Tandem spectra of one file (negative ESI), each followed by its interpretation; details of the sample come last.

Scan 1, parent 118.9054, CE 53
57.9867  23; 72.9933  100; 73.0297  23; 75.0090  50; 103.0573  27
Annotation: Not annotated. The spectrum may be mixed. Observed at 6.8 min.

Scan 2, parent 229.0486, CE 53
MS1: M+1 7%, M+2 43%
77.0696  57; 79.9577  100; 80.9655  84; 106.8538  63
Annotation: Reads as inorganic or metal-containing ion. Estimated probability 0.65. Observed at 6.8 min.

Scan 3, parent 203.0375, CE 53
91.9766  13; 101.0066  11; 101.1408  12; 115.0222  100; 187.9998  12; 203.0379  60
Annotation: Formula candidates: C8H11O4S- (56% of fragment height). Observed at 6.8 min.

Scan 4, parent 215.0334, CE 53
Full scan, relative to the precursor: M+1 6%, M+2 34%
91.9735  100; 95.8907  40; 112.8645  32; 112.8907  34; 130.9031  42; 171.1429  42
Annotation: Reads as inorganic or metal-containing ion. Estimated probability 0.65. Observed at 7.4 min.

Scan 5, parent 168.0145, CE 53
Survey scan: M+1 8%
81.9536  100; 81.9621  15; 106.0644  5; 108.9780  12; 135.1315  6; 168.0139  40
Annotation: Reads as inorganic or metal-containing ion. Estimated probability 0.80. Observed at 7.4 min.

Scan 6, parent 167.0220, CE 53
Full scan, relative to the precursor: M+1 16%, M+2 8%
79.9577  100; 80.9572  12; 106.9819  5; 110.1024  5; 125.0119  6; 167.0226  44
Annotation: Reads as inorganic or metal-containing ion. Estimated probability 0.80. Observed at 7.4 min.

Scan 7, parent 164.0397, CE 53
51.9906  9; 66.0097  22; 79.9577  100; 80.9657  37 HO3S-; 91.9747  16; 132.0157  13; 164.0401  38 C5H10NO3S- precursor
Annotation: Tentative composition C5H10NO3S-. Estimated probability 0.70. Observed at 7.4 min.

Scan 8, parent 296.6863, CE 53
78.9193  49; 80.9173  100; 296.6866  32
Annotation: Reads as inorganic or metal-containing ion. Estimated probability 0.65. Observed at 7.6 min.

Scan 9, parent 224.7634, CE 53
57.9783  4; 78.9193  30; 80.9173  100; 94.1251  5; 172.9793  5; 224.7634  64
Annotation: Reads as inorganic or metal-containing ion. Estimated probability 0.65. Observed at 7.6 min.

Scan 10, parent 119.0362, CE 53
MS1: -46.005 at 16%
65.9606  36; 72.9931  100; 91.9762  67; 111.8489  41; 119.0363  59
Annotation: Tentative composition C5H3N4-. Some main peaks are unassigned, so the spectrum may be mixed. Observed at 7.6 min.

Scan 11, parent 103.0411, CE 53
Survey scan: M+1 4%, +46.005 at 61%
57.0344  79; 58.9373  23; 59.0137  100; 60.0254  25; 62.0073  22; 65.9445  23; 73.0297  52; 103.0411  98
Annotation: No annotation. Observed at 7.7 min.

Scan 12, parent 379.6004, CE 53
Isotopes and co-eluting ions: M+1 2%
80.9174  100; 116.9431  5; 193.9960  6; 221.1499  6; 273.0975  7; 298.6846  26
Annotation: Reads as inorganic or metal-containing ion. Estimated probability 0.65. Observed at 7.7 min.

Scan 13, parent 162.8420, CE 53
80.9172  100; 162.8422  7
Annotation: Reads as inorganic or metal-containing ion. Estimated probability 0.65. Observed at 7.7 min.

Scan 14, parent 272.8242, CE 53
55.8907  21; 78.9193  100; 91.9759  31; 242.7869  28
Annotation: Reads as inorganic or metal-containing ion. Estimated probability 0.65. Observed at 7.8 min.

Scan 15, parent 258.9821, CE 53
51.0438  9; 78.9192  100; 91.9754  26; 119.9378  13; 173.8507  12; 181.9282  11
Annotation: Reads as inorganic or metal-containing ion. Estimated probability 0.65. Observed at 7.8 min.

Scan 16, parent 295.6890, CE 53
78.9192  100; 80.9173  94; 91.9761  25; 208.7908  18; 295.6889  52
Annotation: Reads as inorganic or metal-containing ion. Estimated probability 0.65. Observed at 7.8 min.

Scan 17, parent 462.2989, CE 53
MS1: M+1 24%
78.9594  100 O3P-; 140.0132  6 C2H7NO4P-; 267.2699  8 C18H35O-
Annotation: Probably LPE O-18:2, C23H46NO6P, as [M-H]-. Estimated probability 0.79. Observed at 7.8 min.

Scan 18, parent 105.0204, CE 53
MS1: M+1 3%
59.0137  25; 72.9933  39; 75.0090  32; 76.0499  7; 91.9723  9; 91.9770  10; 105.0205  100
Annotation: Not annotated. Observed at 7.9 min.

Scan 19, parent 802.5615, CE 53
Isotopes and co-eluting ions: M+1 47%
78.9593  100 O3P-; 168.0447  5; 255.2332  39 C16H31O2-; 256.2368  8; 279.2343  10 C18H31O2-; 280.2363  13; 281.2486  58 C18H33O2-; 496.5587  4; 561.9688  4; 744.5524  45
Annotation: Ion C43H81NO10P-, likely [M+HCOO]- of C42H80NO8P; structure open. Class: Glycerophospholipids. Estimated probability 0.89. Observed at 8.4 min.

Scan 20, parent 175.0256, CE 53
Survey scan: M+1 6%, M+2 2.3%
55.1173  13; 69.0348  17 C4H5O-; 70.2073  15; 85.4894  15; 87.0094  100 C3H3O3-; 146.4609  16
Annotation: Tentative composition C6H7O6-. Estimated probability 0.86. Observed at 8.6 min.

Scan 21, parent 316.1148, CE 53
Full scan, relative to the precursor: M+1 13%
87.8765  35; 89.0250  100 C3H5O3-; 91.9745  99; 146.0861  33 C9H10N2-•; 157.1819  34; 243.9760  38; 251.0814  37; 307.9183  34
Annotation: Tentative composition C12H18N3O7-. Another ion of the same compound would help confirm this. Estimated probability 0.64. Observed at 8.8 min.

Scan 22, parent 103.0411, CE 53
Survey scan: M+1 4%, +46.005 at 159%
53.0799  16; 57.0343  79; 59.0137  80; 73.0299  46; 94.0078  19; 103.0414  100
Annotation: Neutral losses: CH2O to 73.0299. Observed at 8.8 min.

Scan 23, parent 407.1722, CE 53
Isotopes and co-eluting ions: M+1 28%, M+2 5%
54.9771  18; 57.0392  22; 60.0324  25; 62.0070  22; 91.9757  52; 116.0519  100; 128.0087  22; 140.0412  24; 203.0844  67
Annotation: Composition C22H23N4O4-; not identified further. This scan alone may not settle the call. Observed at 8.9 min.

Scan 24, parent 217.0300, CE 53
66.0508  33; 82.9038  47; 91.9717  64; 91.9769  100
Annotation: Reads as inorganic or metal-containing ion. Estimated probability 0.65. Observed at 9.0 min.

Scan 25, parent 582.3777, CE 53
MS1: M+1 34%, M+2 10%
78.9593  100 O3P-; 91.9761  15; 189.9545  9 C4HNO6P-; 253.2048  8; 297.2797  78; 522.3532  36; 582.3815  64 C28H57NO9P- precursor
Annotation: Tentatively the lipid LPC 19:0 (C27H56NO7P, [M+HCOO]-). Estimated probability 0.60. Observed at 9.2 min.

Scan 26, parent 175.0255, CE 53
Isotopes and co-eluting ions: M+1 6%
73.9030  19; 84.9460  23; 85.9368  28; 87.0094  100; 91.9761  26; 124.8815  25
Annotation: Reads as inorganic or metal-containing ion. Estimated probability 0.65. Observed at 9.5 min.

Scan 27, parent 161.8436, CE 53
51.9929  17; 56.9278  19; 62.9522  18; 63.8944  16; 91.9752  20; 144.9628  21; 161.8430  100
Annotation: Reads as inorganic or metal-containing ion. Estimated probability 0.65. Observed at 9.7 min.

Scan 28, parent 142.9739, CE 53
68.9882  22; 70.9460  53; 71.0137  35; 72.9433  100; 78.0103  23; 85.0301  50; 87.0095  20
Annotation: Reads as inorganic or metal-containing ion. Estimated probability 0.80. Observed at 9.8 min.

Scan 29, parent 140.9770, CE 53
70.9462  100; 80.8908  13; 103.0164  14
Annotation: Reads as inorganic or metal-containing ion. This scan alone may not settle the call. Estimated probability 0.78. Observed at 9.8 min.

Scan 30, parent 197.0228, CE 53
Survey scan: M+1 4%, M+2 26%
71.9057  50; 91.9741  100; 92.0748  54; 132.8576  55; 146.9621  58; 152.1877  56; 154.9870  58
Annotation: Reads as inorganic or metal-containing ion. Estimated probability 0.65. Observed at 9.9 min.

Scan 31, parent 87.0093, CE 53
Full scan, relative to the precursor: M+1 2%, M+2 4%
59.0136  7 C2H3O2-; 72.9933  11 C2HO3-; 81.9089  4; 87.0093  100 C3H3O3- precursor
Annotation: Tentative composition C3H3O3-. Estimated probability 0.72. Observed at 10.2 min.
Chance of each structure for C3H4O3 [M-H]-: Pyruvic acid, CC(=O)C(=O)O (0.09) | 1,4-dioxaspiro[2.2]pentan-2-ol, OC1OC12CO2 (0.03) | something else (0.88)

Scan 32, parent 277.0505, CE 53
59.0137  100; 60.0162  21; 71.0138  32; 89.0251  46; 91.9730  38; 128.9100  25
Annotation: Unassigned. Observed at 10.2 min.

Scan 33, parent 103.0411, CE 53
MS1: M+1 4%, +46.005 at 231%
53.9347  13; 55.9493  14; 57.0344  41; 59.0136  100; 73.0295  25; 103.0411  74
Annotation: No annotation. Observed at 10.3 min.

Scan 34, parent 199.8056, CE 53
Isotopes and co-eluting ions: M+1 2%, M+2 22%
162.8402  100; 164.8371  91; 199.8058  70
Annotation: Reads as inorganic or metal-containing ion. Estimated probability 0.65. Observed at 10.3 min.

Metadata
Organism: Rattus norvegicus
Acquired on: Thermo Q Exactive Orbitrap
Study design: Untargeted serum metabolomics of rats tested the effect of chronic social isolation, a depression model, and of chronic fluoxetine treatment. Group-housed control and isolated rats received fluoxetine or saline vehicle for 3 weeks.
Time: 3 weeks treatment
Health: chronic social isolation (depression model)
Material: serum
Treatment: vehicle (saline)
This injection: group: Chronic social isolation
Data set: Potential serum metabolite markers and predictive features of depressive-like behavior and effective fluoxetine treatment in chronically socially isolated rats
